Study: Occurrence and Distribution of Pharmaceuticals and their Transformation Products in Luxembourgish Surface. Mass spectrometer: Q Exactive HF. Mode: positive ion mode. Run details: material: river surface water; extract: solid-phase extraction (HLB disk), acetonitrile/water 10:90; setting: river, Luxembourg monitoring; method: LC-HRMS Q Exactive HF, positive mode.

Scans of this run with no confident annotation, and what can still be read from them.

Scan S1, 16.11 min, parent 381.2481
59.0494, 1.00 "C3H7O+"
69.0338, 0.06 "C4H5O+"
81.0702, 0.06 "C6H9+"
83.0493, 0.23 "C5H7O+"
95.0495, 0.11 "C6H7O+"
95.0860, 0.06 "C7H11+"
103.0755, 0.17 "C5H11O2+"
109.0651, 0.06 "C7H9O+"
117.0914, 0.08 "C6H13O2+"
119.0860, 0.08 "C9H11+"
123.0807, 0.07 "C8H11O+"
131.0706, 0.63 "C6H11O3+"
133.1014, 0.09 "C10H13+"
135.0808, 0.08 "C9H11O+"
145.1016, 0.10 "C11H13+"
147.0810, 0.06 "C10H11O+"
151.0759, 0.06 "C9H11O2+"
159.1174, 0.06 "C12H15+"
161.0965, 0.12 "C11H13O+"
165.0913, 0.06 "C10H13O2+"
173.0965, 0.14 "C12H13O+"
173.1331, 0.07 "C13H17+"
177.0920, 0.06 "C11H13O2+"
201.1280, 0.09 "C14H17O+"
229.1234, 0.06
301.1414, 0.14
363.2341, 0.06
381.2468, 0.27 "C18H37O8+ (precursor)"
Interpretation: Ion C18H37O8+, likely [M+H]+ of C18H36O8; structure open. This scan alone may not settle the call. (p = 0.86).
Possible structures for C18H36O8 [M+H]+ (probability): CC(O)COC(C)COC(C)COC(C)COC(C)COC(C)C(=O)O (in silico): 0.14 | CC(O)COC(C)COC(C)COC(C)C(=O)OC(C)COC(C)CO: 0.04 | CC(O)COC(C)COC(C)COC(C)COC(C)COCCC(=O)O: 0.03 | none of these: 0.79

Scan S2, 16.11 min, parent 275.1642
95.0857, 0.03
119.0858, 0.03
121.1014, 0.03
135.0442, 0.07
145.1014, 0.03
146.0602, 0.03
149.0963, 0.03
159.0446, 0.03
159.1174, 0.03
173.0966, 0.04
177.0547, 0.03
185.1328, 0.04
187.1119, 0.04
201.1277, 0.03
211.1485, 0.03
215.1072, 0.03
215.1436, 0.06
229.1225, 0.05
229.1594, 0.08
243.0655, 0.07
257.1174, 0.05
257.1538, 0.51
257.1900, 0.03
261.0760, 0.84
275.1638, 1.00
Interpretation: Composition C17H23O3+; not identified further.

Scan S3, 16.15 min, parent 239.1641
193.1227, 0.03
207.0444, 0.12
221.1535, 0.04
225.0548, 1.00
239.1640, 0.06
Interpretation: Composition C14H23O3+; not identified further. This scan alone may not settle the call. Much of the strong signal is not assigned to this ion.

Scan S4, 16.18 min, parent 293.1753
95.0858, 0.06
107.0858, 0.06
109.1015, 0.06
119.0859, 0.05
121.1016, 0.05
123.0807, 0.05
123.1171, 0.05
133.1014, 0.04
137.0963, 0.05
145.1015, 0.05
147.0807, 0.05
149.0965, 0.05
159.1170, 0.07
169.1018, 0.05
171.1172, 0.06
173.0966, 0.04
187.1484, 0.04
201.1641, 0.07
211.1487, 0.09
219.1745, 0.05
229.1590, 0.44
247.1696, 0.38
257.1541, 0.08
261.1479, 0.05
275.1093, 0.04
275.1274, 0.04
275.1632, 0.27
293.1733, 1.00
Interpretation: Mass differences fit 2 H2O to 257.1541, CH2O2 to 247.1696, CH2O2 + H2O to 229.1590, C2H2O3 to 219.1745. By mass alone: 171.1172 C13H15+, 159.1170 C12H15+, 149.0965 C10H13O+, 145.1015 C11H13+, 137.0963 C9H13O+, 133.1014 C10H13+, 123.1171 C9H15+, 123.0807 C8H11O+, 121.1016 C9H13+, 119.0859 C9H11+, 109.1015 C8H13+, 107.0858 C8H11+, 95.0858 C7H11+.

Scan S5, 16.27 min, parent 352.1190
73.0649, 0.16 "C4H9O+"
136.1123, 0.08 "C9H14N+"
158.0945, 0.03
176.1438, 0.09 "C12H18N+"
208.1699, 0.73 "C13H22NO+"
230.1519, 1.00 "C13H21NNaO+"
240.1363, 0.05 "C14H19NNaO+"
272.1621, 0.09 "C15H23NNaO2+ (SO3 lost)"
280.0612, 0.06 "C11H15NNaO4S+ (C4H8O lost)"
320.0934, 0.27 "C14H19NNaO4S+ (CH4O lost)"
352.1190, 0.60 "C15H23NNaO5S+ (precursor)"
Interpretation: [M+Na]+ of C15H23NO5S, probably Metolachlor ESA, CCc1cccc(C)c1N(C(=O)CS(=O)(=O)O)C(C)COC. Likely class: Benzene and substituted derivatives. (p = 0.84).
Possible structures for C15H23NO5S [M+Na]+ (probability): Metolachlor ESA, CCc1cccc(C)c1N(C(=O)CS(=O)(=O)O)C(C)COC: 0.84 | none of these: 0.16

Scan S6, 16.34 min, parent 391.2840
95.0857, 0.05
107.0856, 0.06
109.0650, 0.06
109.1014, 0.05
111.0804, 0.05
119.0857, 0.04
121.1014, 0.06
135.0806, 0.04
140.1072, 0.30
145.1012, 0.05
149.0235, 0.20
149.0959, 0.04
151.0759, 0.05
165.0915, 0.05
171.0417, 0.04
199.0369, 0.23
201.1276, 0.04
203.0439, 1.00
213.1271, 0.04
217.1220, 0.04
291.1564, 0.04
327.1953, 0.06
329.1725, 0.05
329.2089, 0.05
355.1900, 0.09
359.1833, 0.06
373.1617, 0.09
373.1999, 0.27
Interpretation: Tentative composition C24H39O4+. This scan alone may not settle the call.

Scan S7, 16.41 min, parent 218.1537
69.0700, 0.02
83.0491, 0.03 "C5H7O+"
112.0758, 0.03
119.0857, 0.76 "C9H11+ (C5H9NO lost)"
134.0963, 0.03 "C9H12N+ (C5H8O lost)"
138.1027, 0.03
156.0741, 0.05
172.1202, 0.02
173.1328, 0.35 "C13H17+ (CH3NO lost)"
176.0514, 0.58
218.1537, 1.00 "C14H20NO+ (precursor)"
Interpretation: Tentative composition C14H20NO+. This spectrum alone may not be enough to confirm it. (p = 0.78)

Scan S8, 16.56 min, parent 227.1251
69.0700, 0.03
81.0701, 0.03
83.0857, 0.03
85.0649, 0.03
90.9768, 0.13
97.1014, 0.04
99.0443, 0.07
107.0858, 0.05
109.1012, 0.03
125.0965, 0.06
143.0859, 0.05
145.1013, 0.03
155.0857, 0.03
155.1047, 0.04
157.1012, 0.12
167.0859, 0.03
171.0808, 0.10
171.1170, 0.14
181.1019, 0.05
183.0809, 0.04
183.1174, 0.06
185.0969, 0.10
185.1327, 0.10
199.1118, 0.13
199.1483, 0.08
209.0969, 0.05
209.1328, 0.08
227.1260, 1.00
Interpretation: Tentative composition C10H20NaO4+. This spectrum alone may not be enough to confirm it.

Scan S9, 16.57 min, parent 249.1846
85.0649, 0.17 "C5H9O+"
95.0856, 0.15 "C7H11+"
99.0806, 0.18 "C6H11O+"
107.0856, 0.20 "C8H11+"
109.0286, 0.33 "C6H5O2+"
109.1014, 0.11 "C8H13+"
119.0858, 0.15 "C9H11+"
121.1014, 0.23 "C9H13+"
123.0807, 0.15 "C8H11O+"
133.1014, 0.20 "C10H13+"
145.1014, 0.13 "C11H13+"
147.1170, 0.18 "C11H15+"
151.1120, 0.23 "C10H15O+ (C6H10O lost)"
161.0962, 0.21 "C11H13O+ (C5H12O lost)"
161.1329, 0.17 "C12H17+ (C4H8O2 lost)"
165.1275, 0.34 "C11H17O+ (C5H8O lost)"
175.1119, 0.20 "C12H15O+ (C4H10O lost)"
185.1328, 0.13 "C14H17+ (C2H8O2 lost)"
189.0912, 0.12
189.1277, 0.30 "C13H17O+ (C3H8O lost)"
189.1641, 0.21 "C14H21+ (C2H4O2 lost)"
191.1432, 0.14 "C13H19O+ (C3H6O lost)"
203.1433, 0.38 "C14H19O+ (C2H6O lost)"
205.1589, 0.12 "C14H21O+ (C2H4O lost)"
207.1382, 0.11 "C13H19O2+ (C3H6 lost)"
231.1382, 0.48
231.1745, 0.43 "C16H23O+ (H2O lost)"
249.1849, 1.00 "C16H25O2+ (precursor)"
Interpretation: Composition C16H25O2+; not identified further. (p = 0.99)

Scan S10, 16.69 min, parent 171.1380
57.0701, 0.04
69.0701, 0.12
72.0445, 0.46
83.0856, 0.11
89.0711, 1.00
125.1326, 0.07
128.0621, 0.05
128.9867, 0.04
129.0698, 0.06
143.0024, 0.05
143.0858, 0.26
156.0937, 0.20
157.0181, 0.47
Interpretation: Ion C10H19O2+, likely [M+H]+ of C10H18O2; structure open.

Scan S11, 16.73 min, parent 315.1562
81.0700, 0.03 "C6H9+"
95.0856, 0.03 "C7H11+"
105.0701, 0.03 "C8H9+"
107.0857, 0.04 "C8H11+"
121.1013, 0.03 "C9H13+"
133.1011, 0.03 "C10H13+"
145.1014, 0.03 "C11H13+"
147.0806, 0.07 "C10H11O+"
149.0962, 0.03 "C10H13O+"
161.0962, 0.04 "C11H13O+"
171.1166, 0.03 "C13H15+"
173.0964, 0.03 "C12H13O+"
187.1119, 0.03 "C13H15O+"
195.1171, 0.03 "C15H15+"
209.1322, 0.03 "C16H17+"
213.1276, 0.03 "C15H17O+"
227.1436, 0.05 "C16H19O+ (CH5NaO3 lost)"
241.1590, 0.03 "C17H21O+ (H3NaO3 lost)"
251.1794, 0.04
255.1376, 0.07 "C17H19O2+ (H5NaO2 lost)"
255.1747, 0.04
269.1543, 0.06
269.1901, 0.13
279.1744, 0.03
297.1475, 0.10 "C17H22NaO3+ (H2O lost)"
297.1850, 0.11
300.0631, 0.03
315.1570, 1.00 "C17H24NaO4+ (precursor)"
Interpretation: Tentative composition C17H24NaO4+. This ion alone may not settle the call. (p = 0.89)

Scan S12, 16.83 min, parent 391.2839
69.0701, 0.17 "C5H9+"
81.0700, 0.15 "C6H9+"
95.0857, 0.25 "C7H11+"
97.0650, 0.25 "C6H9O+"
107.0857, 0.19 "C8H11+"
109.0650, 0.18 "C7H9O+"
109.1014, 0.26 "C8H13+"
111.0809, 0.17 "C7H11O+"
119.0857, 0.20 "C9H11+"
121.1014, 0.22 "C9H13+"
123.0806, 0.16 "C8H11O+"
123.1170, 0.17 "C9H15+"
131.0858, 0.23 "C10H11+"
133.1012, 0.19 "C10H13+"
135.0804, 0.23 "C9H11O+"
145.1012, 0.23 "C11H13+"
147.1167, 0.18 "C11H15+"
149.0238, 0.69 "C8H5O3+"
173.0964, 0.16 "C12H13O+"
187.1123, 0.15 "C13H15O+"
243.1372, 0.19
329.2089, 0.26
345.1860, 0.16
355.2270, 0.16
359.1827, 0.26
359.2198, 0.21
373.2001, 1.00
373.2374, 0.17
Interpretation: Tentative composition C24H39O4+. (p = 0.72)

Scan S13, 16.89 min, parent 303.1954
69.0700, 0.06 "C5H9+"
95.0857, 0.11 "C7H11+"
107.0857, 0.07 "C8H11+"
109.1014, 0.07 "C8H13+"
119.0857, 0.07 "C9H11+"
121.1012, 0.09 "C9H13+"
123.0805, 0.09 "C8H11O+"
133.1014, 0.07 "C10H13+"
135.0806, 0.07 "C9H11O+"
145.1013, 0.06 "C11H13+"
159.1168, 0.07 "C12H15+"
171.0807, 0.12 "C12H11O+"
183.1171, 0.06 "C14H15+"
197.1328, 0.06 "C15H17+"
215.1434, 0.06 "C15H19O+ (C4H8O2 lost)"
227.1434, 0.16 "C16H19O+ (C3H8O2 lost)"
229.1222, 0.07 "C15H17O2+ (C4H10O lost)"
229.1588, 0.07 "C16H21O+ (C3H6O2 lost)"
239.1798, 0.06 "C18H23+ (CH2O2 + H2O lost)"
243.1381, 0.09 "C16H19O2+ (C3H8O lost)"
243.1746, 0.08 "C17H23O+ (C2H4O2 lost)"
257.1538, 0.24 "C17H21O2+ (C2H6O lost)"
257.1901, 0.14 "C18H25O+ (CH2O2 lost)"
267.1745, 0.09 "C19H23O+ (2 H2O lost)"
285.1485, 1.00
285.1849, 0.36 "C19H25O2+ (H2O lost)"
289.1186, 0.07
303.1953, 0.57 "C19H27O3+ (precursor)"
Interpretation: Composition C19H27O3+; not identified further. (p = 1.00)

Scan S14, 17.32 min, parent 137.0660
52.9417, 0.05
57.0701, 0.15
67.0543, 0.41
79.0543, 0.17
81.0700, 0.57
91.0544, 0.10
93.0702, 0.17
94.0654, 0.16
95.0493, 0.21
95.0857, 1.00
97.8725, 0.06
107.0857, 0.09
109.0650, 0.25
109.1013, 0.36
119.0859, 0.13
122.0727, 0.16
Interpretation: No confident match or formula.

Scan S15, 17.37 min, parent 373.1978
81.0702, 0.02 "C6H9+"
91.0543, 0.02 "C7H7+"
91.0575, 0.03
95.0856, 0.02 "C7H11+"
107.0859, 0.02 "C8H11+"
109.1012, 0.03 "C8H13+"
121.1013, 0.02 "C9H13+"
123.0809, 0.02 "C8H11O+"
133.1013, 0.03 "C10H13+"
135.1171, 0.02 "C10H15+"
137.0963, 0.02 "C9H13O+"
149.0963, 0.02 "C10H13O+"
159.1171, 0.02 "C12H15+"
161.0959, 0.01 "C11H13O+"
207.0290, 0.02
309.1853, 0.02
311.1990, 0.06 "C19H28NaO2+ (CH2O3 lost)"
313.1793, 0.02
327.1960, 0.02
327.2324, 0.02
329.2086, 0.02 "C19H30NaO3+ (CO2 lost)"
337.1802, 0.02
341.1735, 0.03 "C19H26NaO4+ (CH4O lost)"
355.1532, 0.02
355.1888, 0.18 "C20H28NaO4+ (H2O lost)"
355.2274, 0.03
355.2641, 0.02
373.1988, 1.00 "C20H30NaO5+ (precursor)"
Interpretation: Tentative composition C20H30NaO5+. (p = 0.59)

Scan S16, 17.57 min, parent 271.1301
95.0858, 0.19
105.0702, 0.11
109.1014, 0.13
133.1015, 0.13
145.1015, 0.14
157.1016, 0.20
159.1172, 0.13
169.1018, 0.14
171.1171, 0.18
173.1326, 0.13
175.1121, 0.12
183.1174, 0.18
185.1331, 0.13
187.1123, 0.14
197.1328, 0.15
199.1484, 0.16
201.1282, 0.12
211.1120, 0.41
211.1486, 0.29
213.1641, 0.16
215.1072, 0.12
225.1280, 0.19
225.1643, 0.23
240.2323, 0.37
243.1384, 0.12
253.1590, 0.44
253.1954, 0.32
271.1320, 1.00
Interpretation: By mass alone: 173.1326 C13H17+, 171.1171 C13H15+, 159.1172 C12H15+, 157.1016 C12H13+, 145.1015 C11H13+, 133.1015 C10H13+, 109.1014 C8H13+, 105.0702 C8H9+, 95.0858 C7H11+.

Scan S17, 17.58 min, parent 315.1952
81.0700, 0.02 "C6H9+"
93.0700, 0.03 "C7H9+"
95.0858, 0.04 "C7H11+"
107.0856, 0.02 "C8H11+"
109.1013, 0.03 "C8H13+"
119.0857, 0.02 "C9H11+"
121.1013, 0.02 "C9H13+"
133.1014, 0.02 "C10H13+"
145.1015, 0.12 "C11H13+"
147.1171, 0.02 "C11H15+"
157.1012, 0.03 "C12H13+"
159.1170, 0.02 "C12H15+"
163.1119, 0.02 "C11H15O+"
167.1265, 0.02
171.1169, 0.02 "C13H15+"
195.1174, 0.05 "C15H15+"
209.1330, 0.03 "C16H17+"
212.2012, 0.33
213.1277, 0.02 "C15H17O+"
227.1431, 0.03 "C16H19O+ (C4H8O2 lost)"
251.1798, 0.09 "C19H23+ (CH2O2 + H2O lost)"
255.1746, 0.02 "C18H23O+ (C2H4O2 lost)"
269.1546, 0.03 "C18H21O2+ (C2H6O lost)"
269.1904, 0.12 "C19H25O+ (CH2O2 lost)"
287.2004, 0.02 "C19H27O2+ (CO lost)"
297.1481, 0.02
297.1853, 0.15 "C20H25O2+ (H2O lost)"
315.1956, 1.00 "C20H27O3+ (precursor)"
Interpretation: Composition C20H27O3+; not identified further. (p = 1.00)

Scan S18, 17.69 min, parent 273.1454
62.9820, 0.13
69.0700, 0.04 "C5H9+"
81.0700, 0.06 "C6H9+"
95.0857, 0.07 "C7H11+"
107.0857, 0.05 "C8H11+"
109.1014, 0.06 "C8H13+"
119.0858, 0.05 "C9H11+"
121.1013, 0.06 "C9H13+"
133.1013, 0.07 "C10H13+"
145.1014, 0.05 "C11H13+"
147.1171, 0.05 "C11H15+"
157.1014, 0.05 "C12H13+"
159.1171, 0.06 "C12H15+"
161.0962, 0.04 "C11H13O+"
171.1169, 0.07 "C13H15+"
173.1328, 0.06 "C13H17+"
185.1328, 0.06 "C14H17+ (CH5NaO3 lost)"
199.1484, 0.07 "C15H19+ (H3NaO3 lost)"
213.1277, 0.07 "C15H17O+ (H5NaO2 lost)"
213.1646, 0.09
227.1431, 0.09
227.1794, 0.11
241.1225, 0.05
245.1902, 0.05
255.1380, 0.15
255.1744, 0.12
259.1328, 0.08
273.1474, 1.00 "C15H22NaO3+ (precursor)"
Interpretation: Tentative composition C15H22NaO3+. This ion alone may not settle the call. (p = 0.85)

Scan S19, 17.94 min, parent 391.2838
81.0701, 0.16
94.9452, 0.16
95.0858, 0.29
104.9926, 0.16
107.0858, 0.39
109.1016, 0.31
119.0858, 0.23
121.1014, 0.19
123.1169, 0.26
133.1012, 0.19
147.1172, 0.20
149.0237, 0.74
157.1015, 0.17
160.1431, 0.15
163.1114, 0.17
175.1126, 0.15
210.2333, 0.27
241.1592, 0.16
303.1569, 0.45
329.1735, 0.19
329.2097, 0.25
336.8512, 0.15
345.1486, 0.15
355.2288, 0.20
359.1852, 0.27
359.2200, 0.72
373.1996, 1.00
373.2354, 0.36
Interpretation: Tentative composition C24H39O4+.
